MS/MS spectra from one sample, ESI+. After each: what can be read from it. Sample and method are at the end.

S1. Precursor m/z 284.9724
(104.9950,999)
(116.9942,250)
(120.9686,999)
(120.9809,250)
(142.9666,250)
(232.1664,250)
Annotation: Reads as inorganic or metal-containing ion. This scan alone may not settle the call. Confidence 0.78. tR 326 s.

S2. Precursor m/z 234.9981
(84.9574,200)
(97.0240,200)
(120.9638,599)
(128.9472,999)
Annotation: Reads as inorganic or metal-containing ion. Confidence 0.80. tR 331 s.

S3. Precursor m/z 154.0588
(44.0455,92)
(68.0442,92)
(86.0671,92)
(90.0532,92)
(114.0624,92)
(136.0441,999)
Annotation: The ion is C4H9N3NaO2+. This ion alone may not settle the call. Much of the strong signal is not assigned to this ion. tR 334 s.

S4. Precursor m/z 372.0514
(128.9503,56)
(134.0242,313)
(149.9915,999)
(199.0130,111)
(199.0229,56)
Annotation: Candidate ion formulas, none certain: C16H15NNaO6S+ 0.18. tR 333 s.

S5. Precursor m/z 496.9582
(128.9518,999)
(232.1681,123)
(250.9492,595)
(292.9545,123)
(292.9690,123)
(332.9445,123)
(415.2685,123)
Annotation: Reads as inorganic or metal-containing ion. Confidence 0.80. tR 321 s.

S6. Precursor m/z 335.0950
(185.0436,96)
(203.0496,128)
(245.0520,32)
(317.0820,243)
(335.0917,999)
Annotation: Tentative composition C11H20NaO10+. Confidence 0.68. tR 333 s.
Chance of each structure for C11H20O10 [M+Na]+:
Galactose-beta-1,4-xylose, OCC1OC(OC2COC(O)C(O)C2O)C(O)C(O)C1O, p=11%
Arabino-galactose, OCC1OC(O)C(O)C(OC2OCC(O)C(O)C2O)C1O, p=3%
2-O-b-Galactopyranosyl-xylose, OCC1OC(OC2C(O)OCC(O)C2O)C(O)C(O)C1O, p=3%
something else, p=83%

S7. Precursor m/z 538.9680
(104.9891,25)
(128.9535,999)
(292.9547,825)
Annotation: Reads as inorganic or metal-containing ion. Confidence 0.80. tR 323 s.

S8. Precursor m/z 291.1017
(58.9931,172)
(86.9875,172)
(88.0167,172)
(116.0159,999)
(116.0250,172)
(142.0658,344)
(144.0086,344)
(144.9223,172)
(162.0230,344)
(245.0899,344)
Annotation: Likely formula C11H18N2O5S ([M+H]+, ion C11H19N2O5S+). Class: Carboxylic acids and derivatives. This scan alone may not settle the call. Confidence 0.88. tR 330 s.

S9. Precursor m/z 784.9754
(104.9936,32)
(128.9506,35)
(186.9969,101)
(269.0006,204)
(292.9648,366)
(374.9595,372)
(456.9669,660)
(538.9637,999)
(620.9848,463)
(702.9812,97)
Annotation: Likely salt cluster ion: C16H27O20Na9K+. Confidence 0.77. tR 325 s.

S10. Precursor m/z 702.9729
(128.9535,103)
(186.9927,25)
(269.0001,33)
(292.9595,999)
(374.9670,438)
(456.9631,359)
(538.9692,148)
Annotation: Likely salt cluster ion: C12H20N2O19Na9+. This scan alone may not settle the call. Confidence 0.74. tR 319 s.

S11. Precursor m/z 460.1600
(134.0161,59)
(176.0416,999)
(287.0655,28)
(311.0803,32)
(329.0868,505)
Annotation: No confident match or formula. tR 335 s.

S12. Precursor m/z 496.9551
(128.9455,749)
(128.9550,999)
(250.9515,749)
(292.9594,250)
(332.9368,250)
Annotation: Reads as inorganic or metal-containing ion. Confidence 0.80. tR 321 s.

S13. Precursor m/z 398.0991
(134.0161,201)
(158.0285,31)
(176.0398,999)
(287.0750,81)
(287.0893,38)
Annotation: Candidate ion formulas, none certain: C18H21ClNO7+ 0.22; C17H21NO8P+ 0.11. tR 334 s.

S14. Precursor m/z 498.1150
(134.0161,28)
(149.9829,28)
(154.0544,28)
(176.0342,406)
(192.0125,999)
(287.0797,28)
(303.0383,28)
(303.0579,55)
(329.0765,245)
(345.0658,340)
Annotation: Candidate ion formulas, none certain: C21H25NO11P+ 0.11. tR 336 s.

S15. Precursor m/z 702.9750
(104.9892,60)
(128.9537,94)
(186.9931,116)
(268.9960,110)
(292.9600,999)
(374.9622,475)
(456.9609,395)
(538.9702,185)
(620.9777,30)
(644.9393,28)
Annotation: Likely salt cluster ion: C12H20N2O19Na9+. Confidence 0.76. tR 327 s.

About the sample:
Source: Homo sapiens
Acquired on: ABI Sciex 6600 TripleTOF
Genotype: wild type
Strain: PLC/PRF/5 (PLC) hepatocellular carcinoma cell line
Material: Cultured cells
Sample: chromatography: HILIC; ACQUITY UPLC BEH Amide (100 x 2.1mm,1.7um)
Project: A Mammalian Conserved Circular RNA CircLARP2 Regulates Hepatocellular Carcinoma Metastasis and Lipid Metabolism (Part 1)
